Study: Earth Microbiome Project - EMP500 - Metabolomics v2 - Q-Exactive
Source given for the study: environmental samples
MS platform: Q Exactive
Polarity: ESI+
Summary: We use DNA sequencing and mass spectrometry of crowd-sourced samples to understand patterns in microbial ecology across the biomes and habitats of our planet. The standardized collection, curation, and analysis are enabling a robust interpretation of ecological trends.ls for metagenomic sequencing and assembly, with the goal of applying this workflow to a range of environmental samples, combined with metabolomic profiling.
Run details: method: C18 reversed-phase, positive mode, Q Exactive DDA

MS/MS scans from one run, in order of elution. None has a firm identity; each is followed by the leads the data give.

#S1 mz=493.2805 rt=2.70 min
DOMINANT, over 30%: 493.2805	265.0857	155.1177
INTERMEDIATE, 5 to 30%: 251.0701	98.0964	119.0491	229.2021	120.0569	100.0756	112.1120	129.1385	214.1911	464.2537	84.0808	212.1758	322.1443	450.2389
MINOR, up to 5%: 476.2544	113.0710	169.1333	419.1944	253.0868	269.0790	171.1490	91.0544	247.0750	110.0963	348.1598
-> [M+H]+ of C28H36N4O4; a weak lead is O=C1C2c3cc(ccc3OC2c2ccc(O)cc2)C2CC(O)=NCCCN1CCCCNCCCN2 or something close to it. Class: 2-arylbenzofuran flavonoids.
Possible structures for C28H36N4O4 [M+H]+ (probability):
O=C1C2c3cc(ccc3OC2c2ccc(O)cc2)C2CC(O)=NCCCN1CCCCNCCCN2, p=0.35
O=C1CC2NCCCNCCCCN(CCCN1)C(=O)C=Cc1ccc(O)c(c1)Oc1ccc2cc1, p=0.12
O=C1CC2NCCCNCCCCN(CCCN1)C(=O)C1c3c(cccc32)OC1c1ccc(O)cc1, p=0.11
O=C1CC2NCCCCNCCCN(CCCN1)C(=O)C1c3cc2ccc3OC1c1ccc(O)cc1, p=0.06
something else, p=0.36
Assigned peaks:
493.2805 C28H37N4O4+ (precursor)
476.2544 C28H34N3O4+ (NH3 lost)
464.2537 C27H34N3O4+ (CH3N lost)
450.2389 C26H32N3O4+ (C2H5N lost)
322.1443 C20H20NO3+ (C8H17N3O lost)
265.0857 C17H13O3+
253.0868 C16H13O3+
251.0701 C16H11O3+
229.2021 C11H25N4O+
214.1911 C11H24N3O+
212.1758 C11H22N3O+
171.1490 C9H19N2O+
169.1333 C9H17N2O+
155.1177 C8H15N2O+
129.1385 C7H17N2+
120.0569 C8H8O+•
119.0491 C8H7O+
113.0710 C5H9N2O+
112.1120 C7H14N+
100.0756 C5H10NO+
98.0964 C6H12N+
91.0544 C7H7+
84.0808 C5H10N+

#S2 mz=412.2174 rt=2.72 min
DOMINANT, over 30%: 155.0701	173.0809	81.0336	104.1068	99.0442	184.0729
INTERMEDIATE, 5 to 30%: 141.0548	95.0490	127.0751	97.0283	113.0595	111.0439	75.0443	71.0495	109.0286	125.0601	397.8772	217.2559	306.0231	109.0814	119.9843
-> Tentative formulas, best first: C17H34NO10+ (89% of fragment height). Under C17H34NO10+: peaks explained: 173.0809 C8H13O4+, 155.0701 C8H11O3+, 141.0548 C7H9O3+, 127.0751 C7H11O2+, 125.0601 C7H9O2+, 113.0595 C6H9O2+, 111.0439 C6H7O2+, 109.0286 C6H5O2+, 99.0442 C5H7O2+, 97.0283 C5H5O2+, 95.0490 C6H7O+, 81.0336 C5H5O+, 75.0443 C3H7O2+, 71.0495 C4H7O+. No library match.

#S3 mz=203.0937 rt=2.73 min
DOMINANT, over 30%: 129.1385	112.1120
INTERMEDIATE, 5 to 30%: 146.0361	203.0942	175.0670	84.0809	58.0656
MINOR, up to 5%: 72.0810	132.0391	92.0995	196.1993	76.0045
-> Low-mass fragments fit 112.1120 C7H14N+, 84.0809 C5H10N+. No formula scored well. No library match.

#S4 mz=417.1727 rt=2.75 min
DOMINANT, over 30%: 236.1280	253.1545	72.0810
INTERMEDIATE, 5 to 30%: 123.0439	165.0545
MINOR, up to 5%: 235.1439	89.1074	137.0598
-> Composition C17H30NaO10+; not identified further. Another ion of the same compound would help confirm this. Much of the strong signal is not assigned to this ion.

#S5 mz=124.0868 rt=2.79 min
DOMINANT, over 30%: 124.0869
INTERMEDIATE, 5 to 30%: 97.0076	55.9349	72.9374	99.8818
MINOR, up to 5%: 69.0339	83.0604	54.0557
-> Tentative composition C6H10N3+. This scan alone may not settle the call.

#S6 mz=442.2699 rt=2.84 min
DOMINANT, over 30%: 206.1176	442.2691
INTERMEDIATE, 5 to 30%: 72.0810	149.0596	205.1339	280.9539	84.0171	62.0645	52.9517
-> Tentative composition C25H36N3O4+.
Assigned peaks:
442.2691 C25H36N3O4+ (precursor)
206.1176 C12H16NO2+
205.1339 C12H17N2O+
149.0596 C9H9O2+
72.0810 C4H10N+

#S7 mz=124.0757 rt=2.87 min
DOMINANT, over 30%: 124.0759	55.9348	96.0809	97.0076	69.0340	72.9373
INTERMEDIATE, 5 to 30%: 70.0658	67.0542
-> Tentative composition C7H10NO+.

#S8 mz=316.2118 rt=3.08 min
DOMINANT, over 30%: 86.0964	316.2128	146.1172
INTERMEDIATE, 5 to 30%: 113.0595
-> C16H30NO5+; most likely C16H29NO5 as [M+H]+. No structure assigned. This scan alone may not settle the call.
Possible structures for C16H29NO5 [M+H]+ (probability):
CC(C)CC(NC(=O)CCCCCCCCC(=O)O)C(=O)O (in silico), p=0.08
CCC(C)C(NC(=O)CCCCCCCCC(=O)O)C(=O)O (in silico), p=0.04
something else, p=0.88
Assigned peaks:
316.2128 C16H30NO5+ (precursor)
146.1172 C7H16NO2+ (C9H14O3 lost)
113.0595 C6H9O2+
86.0964 C5H12N+

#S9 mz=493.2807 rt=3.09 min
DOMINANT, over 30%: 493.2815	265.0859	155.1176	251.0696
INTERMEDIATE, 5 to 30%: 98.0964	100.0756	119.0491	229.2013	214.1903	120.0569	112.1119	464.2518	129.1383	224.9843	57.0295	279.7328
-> [M+H]+ of C28H36N4O4; a weak lead is O=C1C2c3cc(ccc3OC2c2ccc(O)cc2)C2CC(O)=NCCCN1CCCCNCCCN2 or something close to it. Class: 2-arylbenzofuran flavonoids.
Possible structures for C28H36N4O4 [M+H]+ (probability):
O=C1C2c3cc(ccc3OC2c2ccc(O)cc2)C2CC(O)=NCCCN1CCCCNCCCN2, p=0.35
O=C1CC2NCCCNCCCCN(CCCN1)C(=O)C=Cc1ccc(O)c(c1)Oc1ccc2cc1, p=0.12
O=C1CC2NCCCNCCCCN(CCCN1)C(=O)C1c3c(cccc32)OC1c1ccc(O)cc1, p=0.11
O=C1CC2NCCCCNCCCN(CCCN1)C(=O)C1c3cc2ccc3OC1c1ccc(O)cc1, p=0.06
something else, p=0.36
Assigned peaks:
493.2815 C28H37N4O4+ (precursor)
265.0859 C17H13O3+
251.0696 C16H11O3+
229.2013 C11H25N4O+
155.1176 C8H15N2O+
129.1383 C7H17N2+
120.0569 C8H8O+•
119.0491 C8H7O+
112.1119 C7H14N+
100.0756 C5H10NO+
98.0964 C6H12N+

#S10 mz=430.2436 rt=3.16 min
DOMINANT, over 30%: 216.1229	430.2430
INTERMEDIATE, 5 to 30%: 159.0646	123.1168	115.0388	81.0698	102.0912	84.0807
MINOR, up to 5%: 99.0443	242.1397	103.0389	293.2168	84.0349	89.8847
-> Likely COC(=O)CCC(=O)OCCN1C(C)(C)CC(OC(=O)CCC(=O)OC)CC1(C)C (C21H35NO8, [M+H]+). Class: Carboxylic acids and derivatives.
Possible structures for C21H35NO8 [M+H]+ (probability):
COC(=O)CCC(=O)OCCN1C(C)(C)CC(OC(=O)CCC(=O)OC)CC1(C)C, p=0.77
something else, p=0.23
Assigned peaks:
430.2430 C21H36NO8+ (precursor)
216.1229 C10H18NO4+
159.0646 C7H11O4+ (piece *CCOC(=O)CCC(=O)OC)
123.1168 C9H15+
115.0388 C5H7O3+ (piece *C(=O)CCC(=O)OC)
102.0912 C5H12NO+
99.0443 C5H7O2+
84.0807 C5H10N+ tetrahydropyridinium (piperidine type)
81.0698 C6H9+

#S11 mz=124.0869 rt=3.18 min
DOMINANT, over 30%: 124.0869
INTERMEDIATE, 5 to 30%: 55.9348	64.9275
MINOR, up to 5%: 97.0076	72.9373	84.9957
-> Tentative composition C6H10N3+. This scan alone may not settle the call.

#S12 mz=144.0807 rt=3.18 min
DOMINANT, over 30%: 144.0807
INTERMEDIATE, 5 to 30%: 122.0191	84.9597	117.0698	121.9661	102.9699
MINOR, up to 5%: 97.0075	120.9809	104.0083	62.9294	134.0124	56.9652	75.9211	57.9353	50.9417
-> Composition C10H10N+; not identified further. Another ion of the same compound would help confirm this.

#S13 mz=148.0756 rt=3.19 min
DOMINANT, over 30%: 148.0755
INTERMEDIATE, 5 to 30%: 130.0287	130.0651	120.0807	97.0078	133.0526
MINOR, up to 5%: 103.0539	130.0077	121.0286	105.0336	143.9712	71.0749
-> Composition C9H10NO+; not identified further. This scan alone may not settle the call.
Assigned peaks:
148.0755 C9H10NO+ (precursor)
133.0526 C8H7NO+•
130.0651 C9H8N+ (H2O lost)
120.0807 C8H10N+ (CO lost)
105.0336 C7H5O+ (C2H5N lost)
103.0539 C8H7+ (CH3NO lost)

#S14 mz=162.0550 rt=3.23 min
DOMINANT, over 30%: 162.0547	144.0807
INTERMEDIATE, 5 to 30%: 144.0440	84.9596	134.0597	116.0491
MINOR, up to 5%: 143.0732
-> C9H8NO2+; most likely C9H7NO2 as [M+H]+. No structure assigned.

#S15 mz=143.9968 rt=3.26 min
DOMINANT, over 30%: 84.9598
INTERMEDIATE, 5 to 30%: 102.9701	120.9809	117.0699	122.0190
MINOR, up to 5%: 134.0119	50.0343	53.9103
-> Likely inorganic or metal-containing ion.
